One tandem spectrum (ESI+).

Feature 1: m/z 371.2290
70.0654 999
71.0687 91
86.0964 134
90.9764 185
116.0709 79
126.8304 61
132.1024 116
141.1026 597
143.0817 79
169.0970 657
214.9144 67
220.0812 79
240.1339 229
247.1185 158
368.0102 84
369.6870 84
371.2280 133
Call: Tentative composition C17H31N4O5+. Estimated probability 0.84. RT = 1.7 min.
Peaks:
  70.0654 = C4H8N+
  86.0964 = C5H12N+
  116.0709 = C5H10NO2+
  132.1024 = C6H14NO2+
  141.1026 = C7H13N2O+
  143.0817 = C6H11N2O2+
  169.0970 = C8H13N2O2+
  240.1339 = C11H18N3O3+
  371.2280 = C17H31N4O5+ precursor

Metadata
Organism: Mus sp.
Instrument: Q Exactive
Material: small intestine lumen contents
Data set: Mice GI lumen contents
Keywords: Metabolomics, Mice, Mice GI contents
